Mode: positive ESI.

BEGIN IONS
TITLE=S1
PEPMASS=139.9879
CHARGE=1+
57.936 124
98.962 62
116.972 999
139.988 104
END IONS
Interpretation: Likely inorganic or metal-containing ion. RT = 12.9 min

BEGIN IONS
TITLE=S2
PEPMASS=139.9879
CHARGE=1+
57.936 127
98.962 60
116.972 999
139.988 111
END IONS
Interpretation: Likely inorganic or metal-containing ion. RT = 13.4 min

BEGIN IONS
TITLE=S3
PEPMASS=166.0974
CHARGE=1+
83.061 82 C4H7N2+
84.045 105 C4H6NO+
115.964 452
116.972 148
124.087 999 C6H10N3+
125.071 133 C6H9N2O+
125.082 187
125.972 52
133.975 166
148.087 138 C8H10N3+
166.097 645 precursor
END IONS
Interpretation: C8H12N3O+; most likely C8H11N3O as [M+H]+. No structure assigned. This scan alone may not settle the call. RT = 13.7 min

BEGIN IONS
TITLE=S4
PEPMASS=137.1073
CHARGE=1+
56.050 24 C3H6N+
68.095 20
95.060 31 C5H7N2+
97.065 45
103.873 24
109.076 47 C6H9N2+
110.097 55 C7H12N+
123.068 25
137.107 999 precursor
END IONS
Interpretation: C8H13N2+; most likely C8H12N2 as [M+H]+. No structure assigned. This scan alone may not settle the call. RT = 13.7 min.
Chance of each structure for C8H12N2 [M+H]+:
  3a,4,5,6-tetrahydro-3H-pyrazolo[1,5-a]azepine, C1=CN2N=CCC2CCC1: 0.11
  2-cyclobutyl-1-methylimidazole, Cn1ccnc1C1CCC1: 0.05
  2,3,5,6,7,8-hexahydrophthalazine, C1=C2CCCCC2=CNN1: 0.03
  none of these: 0.81

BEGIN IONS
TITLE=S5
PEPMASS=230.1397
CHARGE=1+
61.018 44
66.047 43
86.069 45
126.955 49
148.087 142 C8H10N3+
230.140 999 precursor
END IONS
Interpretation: C12H16N5+; most likely C12H15N5 as [M+H]+. No structure assigned. This scan alone may not settle the call. RT = 13.7 min

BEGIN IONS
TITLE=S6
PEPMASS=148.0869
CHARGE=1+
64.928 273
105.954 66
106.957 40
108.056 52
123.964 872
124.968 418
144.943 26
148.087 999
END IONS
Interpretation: Best ion formula, uncertain: C8H10N3+. Much of the strong signal is not assigned to this ion. RT = 13.7 min

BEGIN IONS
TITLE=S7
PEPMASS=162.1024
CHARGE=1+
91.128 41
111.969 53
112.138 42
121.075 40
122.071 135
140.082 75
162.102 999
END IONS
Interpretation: Best ion formula, uncertain: C9H12N3+. RT = 13.8 min

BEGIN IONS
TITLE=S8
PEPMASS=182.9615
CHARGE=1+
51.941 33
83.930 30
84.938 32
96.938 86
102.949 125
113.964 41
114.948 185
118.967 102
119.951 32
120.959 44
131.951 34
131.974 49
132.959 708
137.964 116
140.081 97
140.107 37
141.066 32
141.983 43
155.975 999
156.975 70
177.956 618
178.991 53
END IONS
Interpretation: Likely inorganic or metal-containing ion. RT = 13.8 min

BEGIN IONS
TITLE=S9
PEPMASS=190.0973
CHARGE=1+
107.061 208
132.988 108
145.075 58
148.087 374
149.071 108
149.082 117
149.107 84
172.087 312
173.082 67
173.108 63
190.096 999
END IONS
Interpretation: Mass differences fit H2O to 172.087, C2H2O to 148.087, CH3NO to 145.075. Fragments with one fitting formula: 149.082 C6H13O4+, 107.061 C6H7N2+. RT = 13.8 min

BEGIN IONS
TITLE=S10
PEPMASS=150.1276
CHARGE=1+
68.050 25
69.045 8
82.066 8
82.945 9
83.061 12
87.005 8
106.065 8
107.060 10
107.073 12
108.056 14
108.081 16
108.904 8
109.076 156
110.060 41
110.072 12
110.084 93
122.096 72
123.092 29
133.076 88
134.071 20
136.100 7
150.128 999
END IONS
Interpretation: Composition C10H16N+; not identified further. RT = 13.8 min

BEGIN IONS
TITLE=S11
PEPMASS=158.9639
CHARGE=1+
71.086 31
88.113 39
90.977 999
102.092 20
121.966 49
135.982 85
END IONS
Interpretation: Likely inorganic or metal-containing ion. RT = 13.8 min

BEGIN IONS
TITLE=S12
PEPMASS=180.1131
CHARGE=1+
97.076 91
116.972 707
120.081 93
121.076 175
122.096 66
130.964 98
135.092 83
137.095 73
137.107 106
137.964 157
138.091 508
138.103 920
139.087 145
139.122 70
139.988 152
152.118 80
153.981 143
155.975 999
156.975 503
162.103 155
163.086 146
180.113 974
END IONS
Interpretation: C9H14N3O+; most likely C9H13N3O as [M+H]+. No structure assigned. RT = 13.8 min

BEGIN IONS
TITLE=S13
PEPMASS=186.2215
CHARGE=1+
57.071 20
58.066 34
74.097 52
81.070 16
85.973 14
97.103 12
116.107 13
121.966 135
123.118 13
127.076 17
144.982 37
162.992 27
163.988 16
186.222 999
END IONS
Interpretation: Best ion formula, uncertain: C12H28N+. RT = 13.8 min

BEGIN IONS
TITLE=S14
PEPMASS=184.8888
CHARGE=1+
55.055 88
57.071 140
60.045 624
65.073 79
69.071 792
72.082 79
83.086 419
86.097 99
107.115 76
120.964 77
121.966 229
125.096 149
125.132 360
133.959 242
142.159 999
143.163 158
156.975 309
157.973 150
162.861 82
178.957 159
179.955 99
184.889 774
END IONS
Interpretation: No annotation. RT = 13.8 min

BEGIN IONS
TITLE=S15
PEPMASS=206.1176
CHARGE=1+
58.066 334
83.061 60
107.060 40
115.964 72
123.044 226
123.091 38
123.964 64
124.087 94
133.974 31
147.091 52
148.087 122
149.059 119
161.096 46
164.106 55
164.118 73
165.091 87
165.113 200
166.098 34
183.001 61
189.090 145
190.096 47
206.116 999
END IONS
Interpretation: Fragments with one fitting formula: 166.098 C8H12N3O+, 148.087 C8H10N3+, 123.044 C7H7O2+, 83.061 C4H7N2+. RT = 13.8 min

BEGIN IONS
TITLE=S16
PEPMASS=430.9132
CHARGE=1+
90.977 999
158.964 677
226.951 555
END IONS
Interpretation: Likely salt cluster ion: C6H6O12Na7+. RT = 13.8 min

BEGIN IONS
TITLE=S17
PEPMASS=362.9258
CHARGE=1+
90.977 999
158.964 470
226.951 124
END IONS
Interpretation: Likely salt cluster ion: C5H5O10Na6+. RT = 13.8 min

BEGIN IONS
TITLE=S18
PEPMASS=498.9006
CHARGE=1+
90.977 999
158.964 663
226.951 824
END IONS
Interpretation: Likely salt cluster ion: C7H3O10F6Na6+. RT = 13.8 min

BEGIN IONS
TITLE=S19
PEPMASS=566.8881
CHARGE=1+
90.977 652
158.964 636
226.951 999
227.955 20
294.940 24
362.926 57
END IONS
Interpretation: Likely inorganic or metal-containing ion. RT = 13.8 min

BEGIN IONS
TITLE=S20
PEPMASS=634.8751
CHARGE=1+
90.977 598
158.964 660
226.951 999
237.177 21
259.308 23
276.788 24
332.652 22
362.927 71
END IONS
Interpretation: Likely inorganic or metal-containing ion. RT = 13.8 min

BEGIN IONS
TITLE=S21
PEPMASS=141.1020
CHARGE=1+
55.055 100 C4H7+
56.050 54 C3H6N+
58.066 308 C3H8N+
59.061 303 C2H7N2+
60.045 107 C2H6NO+
69.045 103 C3H5N2+
74.097 346 C4H12N+
75.100 55
82.066 187 C5H8N+
83.050 169 C5H7O+
83.061 61 C4H7N2+
98.072 180
98.097 131 C6H12N+
99.082 120
99.092 784 C5H11N2+
100.076 110 C5H10NO+
100.112 129
113.108 56 C6H13N2+
113.964 81
118.968 182
122.071 123
141.102 999 precursor
END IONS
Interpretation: C7H13N2O+; most likely C7H12N2O as [M+H]+. No structure assigned. RT = 13.9 min

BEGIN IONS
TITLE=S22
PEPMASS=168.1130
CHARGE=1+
59.061 85 C2H7N2+
84.056 73 C3H6N3+
85.077 50 C4H9N2+
86.060 200 C4H8NO+
97.077 43 C5H9N2+
109.076 999 C6H9N2+
110.060 100 C6H8NO+
117.960 66
124.088 48 C6H10N3+
125.072 42
125.083 170
125.091 97
125.108 44 C7H13N2+
126.066 47 C5H8N3O+
126.078 112
126.086 96
126.102 158 C6H12N3+
127.087 133 C6H11N2O+
150.067 64
150.103 131 C8H12N3+
151.087 81 C8H11N2O+
168.113 556 precursor
END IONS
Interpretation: C8H14N3O+; most likely C8H13N3O as [M+H]+. No structure assigned. RT = 13.9 min

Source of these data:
Study organism: Rattus norvegicus
MS platform: Q Exactive
Sample metadata: method: wash method
Title: ONR Primary - Stool and Plasma
